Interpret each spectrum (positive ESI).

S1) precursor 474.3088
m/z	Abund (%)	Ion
107.067	7
133.085	18	C6H13O3+
151.096	11	C6H15O4+
177.109	8
195.121	16
196.125	6
331.192	12
333.301	23	C19H41O4+ (loss of C2H7NO4S)
334.308	6
377.327	100	C21H45O5+ (loss of H3NO3S)
378.329	30
379.330	6
394.351	27
429.163	6
Interpretation: Ion C21H48NO8S+, likely [M+NH4]+ of C21H44O8S; structure open. tR 389 s.
Chance of each structure for C21H44O8S [M+NH4]+: CCCCCCCCCCCCCOCCOCCOCCOCCOS(=O)(=O)O, p=0.52; something else, p=0.48

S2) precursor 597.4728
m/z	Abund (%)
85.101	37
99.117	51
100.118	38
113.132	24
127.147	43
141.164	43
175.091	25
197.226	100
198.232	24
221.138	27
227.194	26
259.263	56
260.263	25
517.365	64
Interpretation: Best ion formula, uncertain: C35H65O7+. tR 390 s.

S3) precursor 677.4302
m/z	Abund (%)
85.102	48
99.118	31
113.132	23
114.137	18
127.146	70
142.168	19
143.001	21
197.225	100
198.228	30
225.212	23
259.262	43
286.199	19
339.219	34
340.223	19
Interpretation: Small ions: 113.132 C8H17+, 85.102 C6H13+. tR 390 s.

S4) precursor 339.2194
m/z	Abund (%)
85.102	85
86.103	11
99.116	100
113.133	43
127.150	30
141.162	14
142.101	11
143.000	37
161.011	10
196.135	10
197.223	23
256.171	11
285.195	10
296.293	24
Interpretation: Small ions: 113.133 C8H17+, 99.116 C7H15+, 85.102 C6H13+. tR 391 s.

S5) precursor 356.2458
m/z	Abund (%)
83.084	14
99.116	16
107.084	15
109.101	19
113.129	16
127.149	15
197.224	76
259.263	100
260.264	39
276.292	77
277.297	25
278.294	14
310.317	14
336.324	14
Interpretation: Small ions: 127.149 C9H19+, 99.116 C7H15+, 83.084 C6H11+. tR 391 s.

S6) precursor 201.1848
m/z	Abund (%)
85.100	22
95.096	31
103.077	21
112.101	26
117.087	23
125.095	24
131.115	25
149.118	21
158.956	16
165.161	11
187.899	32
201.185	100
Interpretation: Best ion formula, uncertain: C12H25O2+. Some main peaks are unassigned, so the spectrum may be mixed. tR 392 s.

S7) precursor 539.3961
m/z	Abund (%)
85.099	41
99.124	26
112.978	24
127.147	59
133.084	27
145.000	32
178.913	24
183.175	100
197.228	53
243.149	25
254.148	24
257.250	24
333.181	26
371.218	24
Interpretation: Small ions: 127.147 C9H19+. tR 392 s.

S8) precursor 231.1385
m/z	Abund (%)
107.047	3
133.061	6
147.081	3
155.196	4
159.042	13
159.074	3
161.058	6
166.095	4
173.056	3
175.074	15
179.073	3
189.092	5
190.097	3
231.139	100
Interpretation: Best ion formula, uncertain: C15H19O2+. tR 393 s.

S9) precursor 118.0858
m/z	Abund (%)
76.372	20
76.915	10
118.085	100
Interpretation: Best ion formula, uncertain: C5H12NO2+. This scan alone may not settle the call. tR 395 s.

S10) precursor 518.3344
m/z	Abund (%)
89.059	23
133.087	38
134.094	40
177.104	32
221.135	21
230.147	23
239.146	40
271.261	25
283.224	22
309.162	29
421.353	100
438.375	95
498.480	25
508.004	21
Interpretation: Mass differences fit SO3 to 438.375. Small ions: 89.059 C4H9O2+. Commonly read as 89.059 (polyethylene glycol unit), though other structures fit. tR 396 s.

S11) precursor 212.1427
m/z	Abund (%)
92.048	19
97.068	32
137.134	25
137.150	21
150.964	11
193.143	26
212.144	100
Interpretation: Best ion formula, uncertain: C15H18N+. This scan alone may not settle the call. tR 396 s.

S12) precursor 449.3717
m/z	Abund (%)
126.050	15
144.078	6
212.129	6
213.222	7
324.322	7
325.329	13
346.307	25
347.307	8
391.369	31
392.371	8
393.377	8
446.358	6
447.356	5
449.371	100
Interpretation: Best ion formula, uncertain: C25H50N2NaO3+. This scan alone may not settle the call. tR 399 s.

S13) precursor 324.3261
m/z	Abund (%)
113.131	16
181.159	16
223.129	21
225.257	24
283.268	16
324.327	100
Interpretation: Best ion formula, uncertain: C21H42NO+. tR 401 s.

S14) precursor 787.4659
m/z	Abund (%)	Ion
107.069	3
303.289	4
304.293	3
320.318	6
325.272	100
326.274	21
327.277	2
405.227	41
406.231	9
407.229	3
707.490	9	C35H72NaO12+ (loss of CH4S2)
708.495	3
Interpretation: Best ion formula, uncertain: C36H76NaO12S2+. tR 403 s.
Chance of each structure for C18H38O6S [2M+Na]+: 2-(2-tetradecoxyethoxy)ethyl hydrogen sulfate, CCCCCCCCCCCCCCOCCOCCOS(=O)(=O)O, p=0.30; something else, p=0.70

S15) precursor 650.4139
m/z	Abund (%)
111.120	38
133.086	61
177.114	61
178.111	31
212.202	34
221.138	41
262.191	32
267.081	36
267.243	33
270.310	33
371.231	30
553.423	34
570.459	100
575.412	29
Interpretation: Mass differences fit SO3 to 570.459. tR 403 s.

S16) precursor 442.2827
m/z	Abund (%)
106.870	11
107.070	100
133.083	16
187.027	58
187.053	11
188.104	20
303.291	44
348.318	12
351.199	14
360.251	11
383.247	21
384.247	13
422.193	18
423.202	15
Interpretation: Small ions: 107.070 C4H11O3+. tR 404 s.

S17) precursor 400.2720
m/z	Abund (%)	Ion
85.117	8
89.058	14
107.070	95	C4H11O3+
184.101	7
187.027	39	C4H11O6S+
205.032	10
271.128	6
296.299	11
297.296	19
303.289	100	C18H39O3+ (loss of H3NO3S)
304.290	21
320.316	9
383.243	12	C18H39O6S+ (loss of NH3)
383.290	15
Interpretation: Ion C18H42NO6S+, likely [M+NH4]+ of C18H38O6S; structure open. tR 405 s.
Chance of each structure for C18H38O6S [M+NH4]+: 2-(2-tetradecoxyethoxy)ethyl hydrogen sulfate, CCCCCCCCCCCCCCOCCOCCOS(=O)(=O)O, p=0.51; something else, p=0.49

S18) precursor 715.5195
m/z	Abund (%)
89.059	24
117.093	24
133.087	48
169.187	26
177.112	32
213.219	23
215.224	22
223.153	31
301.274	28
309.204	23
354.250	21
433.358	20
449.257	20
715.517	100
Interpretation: Ion C36H75O13+, likely [M+H]+ of C36H74O13; structure open. tR 409 s.

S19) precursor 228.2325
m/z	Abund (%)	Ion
85.100	71	C6H13+ (loss of C8H17NO)
87.106	19
99.117	100	C7H15+ (loss of C7H15NO)
111.120	14
113.133	46	C8H17+ (loss of C6H13NO)
114.135	15
127.148	57	C9H19+ (loss of C5H11NO)
141.992	15
152.114	15
169.194	24	C12H25+ (loss of C2H5NO)
170.196	11
209.151	16
210.191	14
211.209	14
Interpretation: The ion is C14H30NO+. This scan alone may not settle the call. tR 410 s.

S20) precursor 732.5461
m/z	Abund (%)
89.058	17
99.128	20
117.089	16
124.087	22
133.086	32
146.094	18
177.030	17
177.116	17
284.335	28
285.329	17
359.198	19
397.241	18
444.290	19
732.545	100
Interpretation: Best ion formula, uncertain: C36H78NO13+. This scan alone may not settle the call. tR 410 s.

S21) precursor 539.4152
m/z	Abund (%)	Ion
85.100	9	C6H13+
89.059	23	C4H9O2+
114.092	15
133.086	87	C6H13O3+
134.090	11
177.111	57	C8H17O4+
213.220	21	C14H29O+
221.139	15	C10H21O5+
257.248	22	C16H33O2+
258.251	12
301.273	15	C18H37O3+
371.228	28	C16H35O9+ (loss of C12H24)
457.353	17	C26H49O6+ (loss of C2H10O3)
539.415	100	C28H59O9+ precursor
Interpretation: [M+H]+ of C28H58O9; a weak lead is Octaethylene glycol monododecyl ether, CCCCCCCCCCCCOCCOCCOCCOCCOCCOCCOCCOCCO or something close to it. Likely class: Organooxygen compounds. tR 413 s.
Chance of each structure for C28H58O9 [M+H]+: Octaethylene glycol monododecyl ether, CCCCCCCCCCCCOCCOCCOCCOCCOCCOCCOCCOCCO, p=0.46; something else, p=0.54

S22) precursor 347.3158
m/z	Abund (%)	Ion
88.997	11
89.059	90
90.068	14
99.117	17	C7H15+
107.069	14	C4H11O3+
113.132	12	C8H17+
127.145	11
133.085	34
134.086	16
151.097	100	C6H15O4+ (loss of C14H28)
152.101	19
153.106	11
197.230	19
347.319	31	C20H43O4+ precursor
Interpretation: [M+H]+ of C20H42O4; a weak lead is 2-[2-(2-tetradecoxyethoxy)ethoxy]ethanol, CCCCCCCCCCCCCCOCCOCCOCCO or something close to it. Likely class: Organooxygen compounds. tR 414 s.
Chance of each structure for C20H42O4 [M+H]+: 2-[2-(2-tetradecoxyethoxy)ethoxy]ethanol, CCCCCCCCCCCCCCOCCOCCOCCO, p=0.69; something else, p=0.31

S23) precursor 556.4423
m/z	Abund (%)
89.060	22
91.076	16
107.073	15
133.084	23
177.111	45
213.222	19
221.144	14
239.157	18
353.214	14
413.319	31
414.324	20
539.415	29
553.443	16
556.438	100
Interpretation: Best ion formula, uncertain: C28H62NO9+. tR 414 s.

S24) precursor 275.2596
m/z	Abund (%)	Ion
85.101	17	C6H13+ (loss of C10H22O3)
89.060	62
90.062	3
99.117	6	C7H15+ (loss of C9H20O3)
107.071	100	C4H11O3+ (loss of C12H24)
108.073	9
113.132	7	C8H17+ (loss of C8H18O3)
127.148	3
169.195	6	C12H25+ (loss of C4H10O3)
213.221	3
275.258	24	C16H35O3+ precursor
Interpretation: [M+H]+ of C16H34O3; a weak lead is 2-(2-dodecoxyethoxy)ethanol, CCCCCCCCCCCCOCCOCCO or something close to it. tR 416 s.
Chance of each structure for C16H34O3 [M+H]+: 2-(2-dodecoxyethoxy)ethanol, CCCCCCCCCCCCOCCOCCO, p=0.43; something else, p=0.57

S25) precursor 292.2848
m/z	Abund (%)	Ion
89.059	28
107.071	72	C4H11O3+ (loss of C12H27N)
108.075	13
169.194	10
173.161	7
175.115	7
250.207	10
253.215	16
259.206	18
260.215	7
268.727	9
272.219	8
275.258	100	C16H35O3+ (loss of NH3)
276.260	20
Interpretation: Best ion formula, uncertain: C16H38NO3+. tR 418 s.

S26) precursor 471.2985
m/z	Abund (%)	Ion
82.941	4
89.060	13	C4H9O2+
107.070	4
111.116	3
133.086	11	C6H13O3+
134.089	4
151.098	6
177.111	6	C8H17O4+
194.960	3
195.122	15	C8H19O5+
199.230	3
221.141	4
391.341	100	C22H47O5+ (loss of SO3)
392.344	22
Interpretation: [M+H]+ of C22H46O8S; a weak lead is CCCCCCCCCCCCCCOCCOCCOCCOCCOS(=O)(=O)O or something close to it. Likely class: Organic sulfuric acids and derivatives. This scan alone may not settle the call. tR 418 s.
Chance of each structure for C22H46O8S [M+H]+: CCCCCCCCCCCCCCOCCOCCOCCOCCOS(=O)(=O)O, p=0.66; something else, p=0.34

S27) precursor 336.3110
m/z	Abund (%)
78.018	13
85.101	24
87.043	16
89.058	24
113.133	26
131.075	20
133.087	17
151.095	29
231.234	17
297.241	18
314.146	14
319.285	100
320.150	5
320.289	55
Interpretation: The ion is C18H42NO4+. This ion alone may not settle the call. tR 419 s.

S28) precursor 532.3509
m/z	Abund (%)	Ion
89.059	4	C4H9O2+
113.130	4
127.149	3
133.085	29	C6H13O3+
155.182	3
177.113	7	C8H17O4+
239.148	11
329.307	3
435.368	100	C24H51O6+ (loss of H3NO3S)
436.372	23
437.376	3
452.394	82
453.397	15
457.351	6
Interpretation: [M+NH4]+ of C24H50O9S; a weak lead is CCCCCCCCCCCCCCOCCOCCOCCOCCOCCOS(=O)(=O)O or something close to it. tR 419 s.
Chance of each structure for C24H50O9S [M+NH4]+: CCCCCCCCCCCCCCOCCOCCOCCOCCOCCOS(=O)(=O)O, p=0.52; something else, p=0.48

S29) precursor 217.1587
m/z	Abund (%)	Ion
91.054	35	C7H7+ (loss of C8H14O)
103.053	38	C8H7+ (loss of C7H14O)
105.069	39	C8H9+ (loss of C7H12O)
117.074	32
119.085	41	C9H11+ (loss of C6H10O)
125.983	46
127.925	29
129.070	100	C10H9+ (loss of C5H12O)
130.074	28
147.110	33
148.084	29
158.105	31
176.119	27
217.160	97	C15H21O+ precursor
Interpretation: Ion C15H21O+, likely [M+H]+ of C15H20O; structure open. tR 420 s.
Chance of each structure for C15H20O [M+H]+: alpha-hexylcinnamaldehyde, CCCCCCC(C=O)=Cc1ccccc1, p=0.39; pentadec-3-en-5,7-diyn-2-one, CCCCCCCC#CC#CC=CC(C)=O, p=0.04; something else, p=0.57

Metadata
Organism listed for the study: Homo sapiens
Acquired on: maXis
This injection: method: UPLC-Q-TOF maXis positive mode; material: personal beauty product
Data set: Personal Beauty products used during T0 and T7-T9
